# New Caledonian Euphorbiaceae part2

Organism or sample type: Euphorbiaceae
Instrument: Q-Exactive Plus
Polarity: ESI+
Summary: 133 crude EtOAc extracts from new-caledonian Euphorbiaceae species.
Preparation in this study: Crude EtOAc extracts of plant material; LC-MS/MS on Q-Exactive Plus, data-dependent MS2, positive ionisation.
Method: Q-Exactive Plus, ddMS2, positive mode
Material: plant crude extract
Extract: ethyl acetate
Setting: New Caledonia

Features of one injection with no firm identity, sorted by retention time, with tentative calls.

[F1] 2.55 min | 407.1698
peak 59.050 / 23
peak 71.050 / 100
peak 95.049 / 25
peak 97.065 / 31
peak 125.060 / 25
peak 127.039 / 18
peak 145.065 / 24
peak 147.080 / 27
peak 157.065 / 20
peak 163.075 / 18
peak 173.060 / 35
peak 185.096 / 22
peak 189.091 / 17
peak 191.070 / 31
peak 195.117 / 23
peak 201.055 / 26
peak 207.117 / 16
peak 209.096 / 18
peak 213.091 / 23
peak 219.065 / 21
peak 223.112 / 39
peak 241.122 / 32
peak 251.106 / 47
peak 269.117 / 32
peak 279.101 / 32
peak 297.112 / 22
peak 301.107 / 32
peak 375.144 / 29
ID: Fragments with one fitting formula: 145.065 C10H9O+, 127.039 C6H7O3+, 125.060 C7H9O2+, 97.065 C6H9O+, 95.049 C6H7O+, 71.050 C4H7O+.

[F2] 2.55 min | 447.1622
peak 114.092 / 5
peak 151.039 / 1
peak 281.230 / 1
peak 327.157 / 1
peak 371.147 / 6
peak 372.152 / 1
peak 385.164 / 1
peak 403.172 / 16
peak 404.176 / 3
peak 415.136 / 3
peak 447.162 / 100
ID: Fragments with one fitting formula: 151.039 C8H7O3+, 114.092 C6H12NO+.

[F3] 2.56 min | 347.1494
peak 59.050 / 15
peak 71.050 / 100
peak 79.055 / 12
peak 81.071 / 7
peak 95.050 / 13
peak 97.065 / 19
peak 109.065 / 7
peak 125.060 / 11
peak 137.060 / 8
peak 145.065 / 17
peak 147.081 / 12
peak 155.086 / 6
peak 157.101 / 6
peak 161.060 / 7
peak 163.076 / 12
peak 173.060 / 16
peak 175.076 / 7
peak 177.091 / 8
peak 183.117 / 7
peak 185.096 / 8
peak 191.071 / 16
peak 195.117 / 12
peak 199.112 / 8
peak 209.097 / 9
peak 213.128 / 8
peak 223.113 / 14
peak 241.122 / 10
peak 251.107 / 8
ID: Fragments with one fitting formula: 157.101 C12H13+, 155.086 C12H11+, 125.060 C7H9O2+, 109.065 C7H9O+, 97.065 C6H9O+, 95.050 C6H7O+.

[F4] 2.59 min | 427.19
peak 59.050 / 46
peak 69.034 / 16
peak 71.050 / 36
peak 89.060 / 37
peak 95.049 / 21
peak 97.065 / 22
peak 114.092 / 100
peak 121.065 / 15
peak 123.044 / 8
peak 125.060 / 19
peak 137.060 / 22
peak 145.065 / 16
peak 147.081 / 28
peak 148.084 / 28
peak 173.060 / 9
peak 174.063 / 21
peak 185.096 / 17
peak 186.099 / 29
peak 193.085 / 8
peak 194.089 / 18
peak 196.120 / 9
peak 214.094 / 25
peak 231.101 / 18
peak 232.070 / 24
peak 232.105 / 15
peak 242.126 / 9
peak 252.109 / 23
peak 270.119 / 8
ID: Fragments with one fitting formula: 145.065 C10H9O+, 137.060 C8H9O2+, 125.060 C7H9O2+, 123.044 C7H7O2+, 121.065 C8H9O+, 114.092 C6H12NO+, 97.065 C6H9O+, 95.049 C6H7O+, 89.060 C4H9O2+, 71.050 C4H7O+. Often a marker: 89.060 (polyethylene glycol unit); isomers are possible.

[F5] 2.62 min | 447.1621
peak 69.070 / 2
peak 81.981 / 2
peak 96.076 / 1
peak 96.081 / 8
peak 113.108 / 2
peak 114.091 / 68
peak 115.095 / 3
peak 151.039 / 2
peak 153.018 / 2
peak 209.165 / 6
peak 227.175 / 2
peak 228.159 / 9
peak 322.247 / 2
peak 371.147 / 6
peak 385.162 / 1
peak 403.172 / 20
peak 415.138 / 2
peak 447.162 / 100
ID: Fragments with one fitting formula: 114.091 C6H12NO+, 96.081 C6H10N+.

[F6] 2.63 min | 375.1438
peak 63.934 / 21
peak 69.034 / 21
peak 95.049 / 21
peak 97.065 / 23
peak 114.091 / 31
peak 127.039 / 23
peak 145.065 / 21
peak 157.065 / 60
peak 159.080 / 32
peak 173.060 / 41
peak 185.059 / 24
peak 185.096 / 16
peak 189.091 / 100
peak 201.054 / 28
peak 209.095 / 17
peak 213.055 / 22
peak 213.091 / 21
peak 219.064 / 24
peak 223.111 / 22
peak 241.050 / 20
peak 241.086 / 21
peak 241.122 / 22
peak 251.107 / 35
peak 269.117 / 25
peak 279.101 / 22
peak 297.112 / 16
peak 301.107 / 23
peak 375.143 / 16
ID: Fragments with one fitting formula: 157.065 C11H9O+, 145.065 C10H9O+, 127.039 C6H7O3+, 114.091 C6H12NO+, 97.065 C6H9O+, 95.049 C6H7O+, 69.034 C4H5O+.

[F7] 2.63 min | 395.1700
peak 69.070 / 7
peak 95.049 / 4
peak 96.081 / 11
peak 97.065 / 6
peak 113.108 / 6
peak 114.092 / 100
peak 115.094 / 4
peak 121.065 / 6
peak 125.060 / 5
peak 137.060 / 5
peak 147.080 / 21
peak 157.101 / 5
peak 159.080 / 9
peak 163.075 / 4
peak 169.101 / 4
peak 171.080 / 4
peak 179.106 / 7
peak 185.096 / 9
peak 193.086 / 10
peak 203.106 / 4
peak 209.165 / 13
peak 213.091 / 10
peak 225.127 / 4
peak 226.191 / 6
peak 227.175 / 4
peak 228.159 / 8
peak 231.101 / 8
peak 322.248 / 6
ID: Fragments with one fitting formula: 159.080 C11H11O+, 147.080 C10H11O+, 125.060 C7H9O2+, 121.065 C8H9O+, 114.092 C6H12NO+, 113.108 C6H13N2+, 97.065 C6H9O+, 96.081 C6H10N+, 69.070 C5H9+.

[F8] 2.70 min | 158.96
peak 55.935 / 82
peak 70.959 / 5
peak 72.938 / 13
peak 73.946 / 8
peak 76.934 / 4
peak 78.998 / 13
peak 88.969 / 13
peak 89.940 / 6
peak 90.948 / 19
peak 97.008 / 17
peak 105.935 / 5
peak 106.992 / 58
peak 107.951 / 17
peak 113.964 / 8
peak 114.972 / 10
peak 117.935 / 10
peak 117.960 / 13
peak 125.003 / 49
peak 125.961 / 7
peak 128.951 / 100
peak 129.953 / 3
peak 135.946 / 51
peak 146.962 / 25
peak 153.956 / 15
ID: Likely inorganic or metal-containing ion.

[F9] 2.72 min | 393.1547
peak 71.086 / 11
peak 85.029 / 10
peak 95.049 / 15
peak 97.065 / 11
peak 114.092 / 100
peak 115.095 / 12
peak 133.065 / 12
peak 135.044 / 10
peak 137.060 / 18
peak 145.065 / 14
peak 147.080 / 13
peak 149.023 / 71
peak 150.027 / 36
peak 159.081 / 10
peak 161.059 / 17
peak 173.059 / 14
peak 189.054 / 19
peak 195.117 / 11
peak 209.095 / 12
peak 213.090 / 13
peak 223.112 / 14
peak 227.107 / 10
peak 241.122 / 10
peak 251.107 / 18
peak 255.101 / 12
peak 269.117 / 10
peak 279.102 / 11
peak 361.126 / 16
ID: Fragments with one fitting formula: 147.080 C10H11O+, 145.065 C10H9O+, 114.092 C6H12NO+, 97.065 C6H9O+, 95.049 C6H7O+, 85.029 C4H5O2+, 71.086 C5H11+.

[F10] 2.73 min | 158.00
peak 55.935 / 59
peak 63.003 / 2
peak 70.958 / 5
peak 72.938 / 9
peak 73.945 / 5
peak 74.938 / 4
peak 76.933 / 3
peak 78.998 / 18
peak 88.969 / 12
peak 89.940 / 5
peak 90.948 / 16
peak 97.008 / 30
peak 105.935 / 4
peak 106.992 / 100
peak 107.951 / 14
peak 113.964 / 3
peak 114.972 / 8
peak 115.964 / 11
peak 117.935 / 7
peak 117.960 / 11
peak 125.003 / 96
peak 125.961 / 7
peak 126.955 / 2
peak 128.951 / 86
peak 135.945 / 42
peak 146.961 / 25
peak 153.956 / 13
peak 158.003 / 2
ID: Likely inorganic or metal-containing ion.

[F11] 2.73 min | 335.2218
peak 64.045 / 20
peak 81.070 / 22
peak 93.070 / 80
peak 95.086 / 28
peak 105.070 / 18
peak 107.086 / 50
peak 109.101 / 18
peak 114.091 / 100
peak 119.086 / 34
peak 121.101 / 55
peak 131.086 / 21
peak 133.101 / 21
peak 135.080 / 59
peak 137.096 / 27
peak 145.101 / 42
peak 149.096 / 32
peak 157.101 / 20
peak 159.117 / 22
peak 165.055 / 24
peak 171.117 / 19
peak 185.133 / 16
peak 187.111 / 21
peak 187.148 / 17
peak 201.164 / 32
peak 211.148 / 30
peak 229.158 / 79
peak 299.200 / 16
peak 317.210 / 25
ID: Fragments with one fitting formula: 159.117 C12H15+, 157.101 C12H13+, 149.096 C10H13O+, 145.101 C11H13+, 137.096 C9H13O+, 135.080 C9H11O+, 133.101 C10H13+, 131.086 C10H11+, 121.101 C9H13+, 119.086 C9H11+, 114.091 C6H12NO+, 109.101 C8H13+, 107.086 C8H11+, 105.070 C8H9+, 95.086 C7H11+, 93.070 C7H9+, 81.070 C6H9+.

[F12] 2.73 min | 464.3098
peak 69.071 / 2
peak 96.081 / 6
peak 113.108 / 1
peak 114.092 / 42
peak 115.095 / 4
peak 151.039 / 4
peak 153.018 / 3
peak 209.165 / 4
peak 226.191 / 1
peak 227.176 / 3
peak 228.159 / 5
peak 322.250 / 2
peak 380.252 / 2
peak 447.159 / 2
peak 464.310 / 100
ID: Fragments with one fitting formula: 151.039 C8H7O3+, 114.092 C6H12NO+, 96.081 C6H10N+.

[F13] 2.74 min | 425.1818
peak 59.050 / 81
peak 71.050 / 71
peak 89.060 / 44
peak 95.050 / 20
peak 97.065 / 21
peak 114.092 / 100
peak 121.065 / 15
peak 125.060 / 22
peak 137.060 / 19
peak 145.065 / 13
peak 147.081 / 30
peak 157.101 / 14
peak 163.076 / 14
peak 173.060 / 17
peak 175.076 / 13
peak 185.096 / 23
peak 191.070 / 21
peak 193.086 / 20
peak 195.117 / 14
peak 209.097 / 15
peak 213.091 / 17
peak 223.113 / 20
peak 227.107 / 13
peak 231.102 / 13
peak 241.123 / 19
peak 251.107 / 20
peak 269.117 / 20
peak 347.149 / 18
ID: Fragments with one fitting formula: 157.101 C12H13+, 145.065 C10H9O+, 137.060 C8H9O2+, 125.060 C7H9O2+, 121.065 C8H9O+, 114.092 C6H12NO+, 97.065 C6H9O+, 95.050 C6H7O+, 89.060 C4H9O2+. Often a marker: 89.060 (polyethylene glycol unit); isomers are possible.

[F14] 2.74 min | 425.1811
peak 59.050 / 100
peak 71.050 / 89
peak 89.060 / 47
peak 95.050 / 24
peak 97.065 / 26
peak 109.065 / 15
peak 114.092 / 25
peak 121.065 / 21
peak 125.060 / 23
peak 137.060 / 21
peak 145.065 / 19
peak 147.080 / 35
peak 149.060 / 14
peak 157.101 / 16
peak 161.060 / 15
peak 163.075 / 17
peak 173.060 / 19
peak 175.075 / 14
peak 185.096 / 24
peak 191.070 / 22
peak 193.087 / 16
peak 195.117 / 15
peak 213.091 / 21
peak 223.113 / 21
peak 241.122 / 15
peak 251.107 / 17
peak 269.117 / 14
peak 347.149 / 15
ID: Fragments with one fitting formula: 157.101 C12H13+, 147.080 C10H11O+, 145.065 C10H9O+, 125.060 C7H9O2+, 121.065 C8H9O+, 114.092 C6H12NO+, 109.065 C7H9O+, 97.065 C6H9O+, 95.050 C6H7O+, 89.060 C4H9O2+, 71.050 C4H7O+. Often a marker: 89.060 (polyethylene glycol unit); isomers are possible.

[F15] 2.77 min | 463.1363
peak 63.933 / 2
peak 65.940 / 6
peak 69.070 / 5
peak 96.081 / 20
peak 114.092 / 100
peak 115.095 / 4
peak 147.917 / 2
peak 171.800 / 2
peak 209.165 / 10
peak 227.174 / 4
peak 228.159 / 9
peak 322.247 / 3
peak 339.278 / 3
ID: Fragments with one fitting formula: 114.092 C6H12NO+, 96.081 C6H10N+.

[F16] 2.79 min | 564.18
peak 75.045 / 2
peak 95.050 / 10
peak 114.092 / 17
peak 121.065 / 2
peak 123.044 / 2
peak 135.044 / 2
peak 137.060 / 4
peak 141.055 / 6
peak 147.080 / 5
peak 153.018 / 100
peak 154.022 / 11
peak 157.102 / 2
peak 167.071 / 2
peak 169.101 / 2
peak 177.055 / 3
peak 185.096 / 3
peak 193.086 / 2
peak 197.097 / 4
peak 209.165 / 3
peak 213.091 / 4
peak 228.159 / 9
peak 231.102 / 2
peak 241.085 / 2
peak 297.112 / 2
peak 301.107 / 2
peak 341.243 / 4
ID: Tentative composition C27H31O13+. What was isolated is the M+1 isotope of that ion.

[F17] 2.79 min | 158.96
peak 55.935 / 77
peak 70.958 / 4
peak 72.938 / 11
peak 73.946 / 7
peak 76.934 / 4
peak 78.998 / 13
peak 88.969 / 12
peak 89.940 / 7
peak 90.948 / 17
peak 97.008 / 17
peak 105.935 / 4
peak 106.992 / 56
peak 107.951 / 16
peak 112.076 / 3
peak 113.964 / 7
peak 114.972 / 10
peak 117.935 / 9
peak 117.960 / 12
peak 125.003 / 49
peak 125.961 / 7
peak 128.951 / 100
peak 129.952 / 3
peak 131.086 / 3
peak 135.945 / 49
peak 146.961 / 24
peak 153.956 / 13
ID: Likely inorganic or metal-containing ion.

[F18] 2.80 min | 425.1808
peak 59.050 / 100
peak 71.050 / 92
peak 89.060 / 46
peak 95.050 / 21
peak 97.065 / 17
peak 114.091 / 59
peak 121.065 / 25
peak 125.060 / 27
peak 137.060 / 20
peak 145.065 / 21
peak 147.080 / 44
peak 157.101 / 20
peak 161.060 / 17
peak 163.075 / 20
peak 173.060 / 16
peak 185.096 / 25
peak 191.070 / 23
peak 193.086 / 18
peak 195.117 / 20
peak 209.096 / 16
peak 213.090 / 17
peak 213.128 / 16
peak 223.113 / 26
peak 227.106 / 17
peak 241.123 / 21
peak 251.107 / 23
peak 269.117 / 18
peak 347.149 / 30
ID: Fragments with one fitting formula: 157.101 C12H13+, 147.080 C10H11O+, 145.065 C10H9O+, 137.060 C8H9O2+, 125.060 C7H9O2+, 121.065 C8H9O+, 114.091 C6H12NO+, 97.065 C6H9O+, 95.050 C6H7O+, 89.060 C4H9O2+, 71.050 C4H7O+. Often a marker: 89.060 (polyethylene glycol unit); isomers are possible.

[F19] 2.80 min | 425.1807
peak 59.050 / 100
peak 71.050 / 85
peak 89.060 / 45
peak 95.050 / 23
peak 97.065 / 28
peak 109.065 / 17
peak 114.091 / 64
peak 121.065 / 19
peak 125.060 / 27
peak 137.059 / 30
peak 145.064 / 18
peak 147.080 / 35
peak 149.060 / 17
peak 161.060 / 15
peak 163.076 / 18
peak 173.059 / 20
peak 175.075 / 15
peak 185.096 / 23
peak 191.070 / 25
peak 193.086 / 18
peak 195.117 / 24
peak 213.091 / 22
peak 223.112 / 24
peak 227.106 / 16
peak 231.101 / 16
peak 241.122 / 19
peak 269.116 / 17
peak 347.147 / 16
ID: Fragments with one fitting formula: 147.080 C10H11O+, 125.060 C7H9O2+, 121.065 C8H9O+, 114.091 C6H12NO+, 109.065 C7H9O+, 97.065 C6H9O+, 95.050 C6H7O+, 89.060 C4H9O2+, 71.050 C4H7O+. Often a marker: 89.060 (polyethylene glycol unit); isomers are possible.
